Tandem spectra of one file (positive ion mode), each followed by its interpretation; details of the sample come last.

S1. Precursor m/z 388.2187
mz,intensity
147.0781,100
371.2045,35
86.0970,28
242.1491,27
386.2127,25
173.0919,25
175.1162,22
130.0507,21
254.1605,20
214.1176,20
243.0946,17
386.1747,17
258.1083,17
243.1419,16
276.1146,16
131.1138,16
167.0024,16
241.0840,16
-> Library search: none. Formula: undetermined. Low-mass fragments fit 130.0507 C5H8NO3+, 86.0970 C5H12N+. Commonly read as 86.0970 (leucine or isoleucine immonium), though other structures fit. It comes off at 1.4 min.

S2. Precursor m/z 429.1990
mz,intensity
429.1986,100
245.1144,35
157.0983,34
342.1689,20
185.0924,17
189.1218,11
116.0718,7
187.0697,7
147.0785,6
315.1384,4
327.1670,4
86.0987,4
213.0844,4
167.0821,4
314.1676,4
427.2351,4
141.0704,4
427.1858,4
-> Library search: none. Formula: undetermined. Low-mass fragments fit 157.0983 C7H13N2O2+, 141.0704 C11H9+, 116.0718 C5H10NO2+. It comes off at 1.6 min.

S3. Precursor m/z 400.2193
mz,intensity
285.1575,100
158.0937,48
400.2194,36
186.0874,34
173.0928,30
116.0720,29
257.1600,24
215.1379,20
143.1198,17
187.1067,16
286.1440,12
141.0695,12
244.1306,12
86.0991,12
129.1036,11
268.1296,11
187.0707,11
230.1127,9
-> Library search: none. Formula: undetermined. Low-mass fragments fit 173.0928 C7H13N2O3+, 129.1036 C6H13N2O+. It comes off at 2.1 min.

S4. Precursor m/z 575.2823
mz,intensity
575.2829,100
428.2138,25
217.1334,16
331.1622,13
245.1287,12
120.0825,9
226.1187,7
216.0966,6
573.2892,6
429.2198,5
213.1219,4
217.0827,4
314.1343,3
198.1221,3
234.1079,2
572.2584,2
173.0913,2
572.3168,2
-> Composition C27H39N6O8+; not identified further. Class: Polypeptides. Estimated probability 0.99. It comes off at 2.2 min.

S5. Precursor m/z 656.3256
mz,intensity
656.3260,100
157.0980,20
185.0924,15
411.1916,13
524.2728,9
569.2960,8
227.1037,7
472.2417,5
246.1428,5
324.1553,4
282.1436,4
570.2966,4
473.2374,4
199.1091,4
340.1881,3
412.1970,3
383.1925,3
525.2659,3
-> [M+H]+ of C28H45N7O11; a weak lead is CCC(C)C(NC(=O)C(CCC(=O)O)NC(=O)C1CCCN1C(=O)C1CCCN1C(=O)C(N)CO)C(=O)NC(CC(N)=O)C(=O)O or something close to it. Class: Polypeptides. Estimated probability 0.50. It comes off at 2.2 min.
Ranked candidates for C28H45N7O11 [M+H]+: CCC(C)C(NC(=O)C(CCC(=O)O)NC(=O)C1CCCN1C(=O)C1CCCN1C(=O)C(N)CO)C(=O)NC(CC(N)=O)C(=O)O, p=28% | not listed, p=72%

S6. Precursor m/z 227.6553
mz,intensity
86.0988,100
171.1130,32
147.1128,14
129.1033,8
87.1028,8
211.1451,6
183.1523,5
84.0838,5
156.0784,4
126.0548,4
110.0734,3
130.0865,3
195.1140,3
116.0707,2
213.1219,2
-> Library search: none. Formula: undetermined. It comes off at 2.3 min.

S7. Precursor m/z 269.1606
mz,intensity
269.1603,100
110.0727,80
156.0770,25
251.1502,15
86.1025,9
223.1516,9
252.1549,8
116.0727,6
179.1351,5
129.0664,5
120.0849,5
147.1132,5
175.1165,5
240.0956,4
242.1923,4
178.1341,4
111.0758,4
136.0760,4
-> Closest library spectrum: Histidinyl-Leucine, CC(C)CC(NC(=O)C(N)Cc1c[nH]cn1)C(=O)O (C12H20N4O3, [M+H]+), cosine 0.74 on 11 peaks; too weak to name it. Candidate ion formulas, none certain: C12H21N4O3+, score 0.81. If right, neutral C12H20N4O3, [M+H]+. Neutral losses: H2O to 251.1502. Low-mass fragments fit 156.0770 C6H10N3O2+, 147.1132 C6H15N2O2+, 129.0664 C5H9N2O2+. It comes off at 2.3 min.

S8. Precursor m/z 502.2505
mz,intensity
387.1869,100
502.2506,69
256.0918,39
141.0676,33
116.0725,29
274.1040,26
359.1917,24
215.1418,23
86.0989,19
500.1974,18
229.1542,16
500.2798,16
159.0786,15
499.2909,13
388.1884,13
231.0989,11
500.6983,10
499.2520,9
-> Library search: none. Formula: undetermined. It comes off at 2.4 min.

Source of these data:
Organism or sample type: Mus musculus
Mass spectrometer: maXis
Study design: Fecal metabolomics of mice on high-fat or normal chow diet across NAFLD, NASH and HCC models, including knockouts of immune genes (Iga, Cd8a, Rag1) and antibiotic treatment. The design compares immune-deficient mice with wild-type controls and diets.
Material: feces
Treatment: high-fat diet
Extract: ethanol-water (9:1)
Time: 11 months
Health: SI, NASH, obese, CD8KO
Genotype: Cd8a knockout
Strain: C57Bl/6
Antibiotics: none
Method: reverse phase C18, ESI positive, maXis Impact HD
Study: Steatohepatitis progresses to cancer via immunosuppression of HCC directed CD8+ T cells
